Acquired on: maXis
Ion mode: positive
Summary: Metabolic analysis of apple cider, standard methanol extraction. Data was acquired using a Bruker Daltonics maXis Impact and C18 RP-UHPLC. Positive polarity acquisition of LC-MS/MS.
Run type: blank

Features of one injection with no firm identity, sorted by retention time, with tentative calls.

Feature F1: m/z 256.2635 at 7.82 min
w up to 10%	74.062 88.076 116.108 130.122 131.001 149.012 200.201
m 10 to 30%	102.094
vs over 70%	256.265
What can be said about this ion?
C16H34NO+; most likely C16H33NO as [M+H]+. No structure assigned.

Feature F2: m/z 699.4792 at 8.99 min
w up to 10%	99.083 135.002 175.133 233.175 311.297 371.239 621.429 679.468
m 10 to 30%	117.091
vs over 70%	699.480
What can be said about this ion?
Losses from the precursor: HF to 679.468, C6H6 to 621.429. No formula scored well. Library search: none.

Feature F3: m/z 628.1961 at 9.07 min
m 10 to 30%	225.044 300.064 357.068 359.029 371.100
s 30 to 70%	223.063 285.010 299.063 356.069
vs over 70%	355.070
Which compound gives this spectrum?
Reads as siloxane background ion.

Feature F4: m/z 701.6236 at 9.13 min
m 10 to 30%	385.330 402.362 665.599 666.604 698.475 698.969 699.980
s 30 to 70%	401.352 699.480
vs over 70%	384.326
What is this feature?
Tentative composition C44H81N2O4+.
Ranked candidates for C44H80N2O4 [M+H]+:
- CCCCCCC(O)CCCCCCCCCCC(=O)NCc1cccc(CNC(=O)CCCCCCCCCCC(O)CCCCCC)c1 (28%)
- CCCCCCC(O)CCCCCCCCCCC(=O)NCc1ccc(CNC(=O)CCCCCCCCCCC(O)CCCCCC)cc1 (17%)
- CCCCCCCC(O)CCCCCCCCCC(=O)NCc1cccc(CNC(=O)CCCCCCCCCC(O)CCCCCCC)c1 (3%)
- something else (52%)
Peak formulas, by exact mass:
- 384.326 C26H42NO+
- 401.352 C26H45N2O+
- 402.362 C26H46N2O+•
- 665.599 C44H77N2O2+
- 666.604 C44H78N2O2+•

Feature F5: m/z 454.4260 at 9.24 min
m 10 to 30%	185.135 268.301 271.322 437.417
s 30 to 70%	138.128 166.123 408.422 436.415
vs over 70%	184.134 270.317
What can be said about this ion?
[M+H]+ of C28H55NO3; a weak lead is 10-(octadecylamino)-10-oxodecanoic acid, CCCCCCCCCCCCCCCCCCNC(=O)CCCCCCCCC(=O)O or something close to it.
Ranked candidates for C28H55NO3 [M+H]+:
- 10-(octadecylamino)-10-oxodecanoic acid, CCCCCCCCCCCCCCCCCCNC(=O)CCCCCCCCC(=O)O (69%)
- something else (31%)
Peak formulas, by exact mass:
- 138.128 C9H16N+
- 166.123 C10H16NO+
- 184.134 C10H18NO2+
- 268.301 C18H38N+
- 270.317 C18H40N+
- 408.422 C27H54NO+
- 436.415 C28H54NO2+

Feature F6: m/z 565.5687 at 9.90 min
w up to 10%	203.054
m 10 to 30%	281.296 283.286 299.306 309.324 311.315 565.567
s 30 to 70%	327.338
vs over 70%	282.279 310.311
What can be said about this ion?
[M+H]+ of C36H72N2O2; probably N-[2-(hexadecanoylamino)ethyl]octadecanamide, CCCCCCCCCCCCCCCCCC(=O)NCCNC(=O)CCCCCCCCCCCCCCC or a near isomer.
Ranked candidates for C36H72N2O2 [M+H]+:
- N-[2-(hexadecanoylamino)ethyl]octadecanamide, CCCCCCCCCCCCCCCCCC(=O)NCCNC(=O)CCCCCCCCCCCCCCC (73%)
- something else (27%)
Peak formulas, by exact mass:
- 281.296 C18H37N2+
- 282.279 C18H36NO+
- 299.306 C18H39N2O+
- 309.324 C20H41N2+
- 310.311 C20H40NO+
- 327.338 C20H43N2O+
- 565.567 C36H73N2O2+ (precursor)

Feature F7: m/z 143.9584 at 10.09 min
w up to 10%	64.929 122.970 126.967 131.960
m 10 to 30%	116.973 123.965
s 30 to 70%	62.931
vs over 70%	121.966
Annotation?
Reads as inorganic or metal-containing ion.

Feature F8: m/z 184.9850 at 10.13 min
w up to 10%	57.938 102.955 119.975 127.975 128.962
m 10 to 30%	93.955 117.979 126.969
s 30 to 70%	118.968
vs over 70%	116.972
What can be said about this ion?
Reads as inorganic or metal-containing ion.

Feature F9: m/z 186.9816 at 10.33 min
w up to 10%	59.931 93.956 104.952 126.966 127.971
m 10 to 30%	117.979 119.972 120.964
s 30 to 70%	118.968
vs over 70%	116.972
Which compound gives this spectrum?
Reads as inorganic or metal-containing ion.

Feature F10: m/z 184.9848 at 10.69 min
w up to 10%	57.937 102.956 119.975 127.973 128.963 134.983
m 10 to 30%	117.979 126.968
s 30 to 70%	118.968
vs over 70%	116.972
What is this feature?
Reads as inorganic or metal-containing ion.

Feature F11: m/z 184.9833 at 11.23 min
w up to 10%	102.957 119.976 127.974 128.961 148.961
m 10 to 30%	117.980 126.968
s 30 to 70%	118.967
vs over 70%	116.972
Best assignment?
Reads as inorganic or metal-containing ion.

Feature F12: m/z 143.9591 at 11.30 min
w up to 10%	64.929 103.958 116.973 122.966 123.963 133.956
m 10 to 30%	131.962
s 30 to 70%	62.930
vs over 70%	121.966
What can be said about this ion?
Reads as inorganic or metal-containing ion.

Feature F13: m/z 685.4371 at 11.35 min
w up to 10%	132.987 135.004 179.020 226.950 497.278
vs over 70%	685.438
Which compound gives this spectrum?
Tentative composition C42H63NaO4P+. This ion alone may not settle the call.

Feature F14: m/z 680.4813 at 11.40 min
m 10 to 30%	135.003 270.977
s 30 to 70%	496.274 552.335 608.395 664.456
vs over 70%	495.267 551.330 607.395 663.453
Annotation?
[M+NH4]+ of C42H63O4P, probably Tris(2,4-di-tert-butylphenyl)phosphate, CC(C)(C)c1ccc(OP(=O)(Oc2ccc(C(C)(C)C)cc2C(C)(C)C)Oc2ccc(C(C)(C)C)cc2C(C)(C)C)c(C(C)(C)C)c1.
Ranked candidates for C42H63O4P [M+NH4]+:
- Tris(2,4-di-tert-butylphenyl)phosphate, CC(C)(C)c1ccc(OP(=O)(Oc2ccc(C(C)(C)C)cc2C(C)(C)C)Oc2ccc(C(C)(C)C)cc2C(C)(C)C)c(C(C)(C)C)c1 (81%)
- something else (19%)
Peak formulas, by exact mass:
- 495.267 C30H40O4P+
- 496.274 C30H41O4P+•
- 551.330 C34H48O4P+
- 552.335 C34H49O4P+•
- 607.395 C38H56O4P+
- 663.453 C42H64O4P+
- 664.456 C42H65O4P+•

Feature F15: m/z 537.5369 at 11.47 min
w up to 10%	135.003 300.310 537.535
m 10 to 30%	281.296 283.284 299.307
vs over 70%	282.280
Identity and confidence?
[M+H]+ of C34H68N2O2; a weak lead is N-[2-(hexadecanoylamino)ethyl]hexadecanamide, CCCCCCCCCCCCCCCC(=O)NCCNC(=O)CCCCCCCCCCCCCCC or something close to it.
Ranked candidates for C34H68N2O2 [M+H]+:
- N-[2-(hexadecanoylamino)ethyl]hexadecanamide, CCCCCCCCCCCCCCCC(=O)NCCNC(=O)CCCCCCCCCCCCCCC (68%)
- something else (32%)
Peak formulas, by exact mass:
- 281.296 C18H37N2+
- 282.280 C18H36NO+
- 299.307 C18H39N2O+
- 537.535 C34H69N2O2+ (precursor)

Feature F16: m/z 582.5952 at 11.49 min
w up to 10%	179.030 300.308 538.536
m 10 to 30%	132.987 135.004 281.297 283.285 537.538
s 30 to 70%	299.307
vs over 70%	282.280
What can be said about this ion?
[M+NH4]+ of C36H72N2O2; probably N-[2-(hexadecanoylamino)ethyl]octadecanamide, CCCCCCCCCCCCCCCCCC(=O)NCCNC(=O)CCCCCCCCCCCCCCC or a near isomer.
Ranked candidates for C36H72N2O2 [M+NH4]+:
- N-[2-(hexadecanoylamino)ethyl]octadecanamide, CCCCCCCCCCCCCCCCCC(=O)NCCNC(=O)CCCCCCCCCCCCCCC (70%)
- something else (30%)
Peak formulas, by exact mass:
- 282.280 C18H36NO+
- 299.307 C18H39N2O+
- 537.538 C34H69N2O2+

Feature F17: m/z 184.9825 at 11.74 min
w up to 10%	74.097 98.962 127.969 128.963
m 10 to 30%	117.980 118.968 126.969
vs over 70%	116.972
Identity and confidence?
Reads as inorganic or metal-containing ion.

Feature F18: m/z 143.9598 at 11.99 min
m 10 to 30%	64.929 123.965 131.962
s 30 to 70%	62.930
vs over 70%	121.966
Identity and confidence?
Reads as inorganic or metal-containing ion.

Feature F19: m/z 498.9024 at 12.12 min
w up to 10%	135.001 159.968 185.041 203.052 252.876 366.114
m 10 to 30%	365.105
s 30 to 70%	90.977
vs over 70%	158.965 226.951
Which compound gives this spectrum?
Probably not a sample metabolite as such: salt cluster ion, C7H3O10F6Na6+.

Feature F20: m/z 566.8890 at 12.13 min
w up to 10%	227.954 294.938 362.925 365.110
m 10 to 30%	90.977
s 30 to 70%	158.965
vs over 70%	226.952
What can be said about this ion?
Reads as inorganic or metal-containing ion.

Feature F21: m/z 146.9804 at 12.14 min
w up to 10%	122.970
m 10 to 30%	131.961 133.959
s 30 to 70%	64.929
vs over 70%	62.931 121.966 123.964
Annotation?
Reads as inorganic or metal-containing ion.

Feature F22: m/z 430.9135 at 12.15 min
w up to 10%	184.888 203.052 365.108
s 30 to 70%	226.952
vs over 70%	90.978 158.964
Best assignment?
Reads as inorganic or metal-containing ion.

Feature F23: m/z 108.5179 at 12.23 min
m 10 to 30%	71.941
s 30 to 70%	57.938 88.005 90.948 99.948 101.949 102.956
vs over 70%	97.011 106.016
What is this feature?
Reads as inorganic or metal-containing ion. This scan alone may not settle the call.

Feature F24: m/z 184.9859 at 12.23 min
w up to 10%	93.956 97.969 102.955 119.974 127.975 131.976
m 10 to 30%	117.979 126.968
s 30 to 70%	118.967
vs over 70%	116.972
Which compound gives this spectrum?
Reads as inorganic or metal-containing ion.

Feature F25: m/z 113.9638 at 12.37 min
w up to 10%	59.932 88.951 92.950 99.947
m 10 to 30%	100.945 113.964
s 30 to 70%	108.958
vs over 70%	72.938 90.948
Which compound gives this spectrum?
Reads as inorganic or metal-containing ion.

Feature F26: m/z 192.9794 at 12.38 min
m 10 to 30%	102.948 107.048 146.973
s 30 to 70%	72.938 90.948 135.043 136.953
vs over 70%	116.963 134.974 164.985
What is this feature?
Reads as inorganic or metal-containing ion.

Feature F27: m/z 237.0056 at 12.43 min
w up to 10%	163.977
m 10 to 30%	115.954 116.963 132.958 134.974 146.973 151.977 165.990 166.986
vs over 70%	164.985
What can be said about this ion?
Reads as inorganic or metal-containing ion.

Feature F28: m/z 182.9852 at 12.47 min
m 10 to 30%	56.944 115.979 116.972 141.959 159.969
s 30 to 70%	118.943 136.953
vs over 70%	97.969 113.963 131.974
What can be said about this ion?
Reads as inorganic or metal-containing ion.
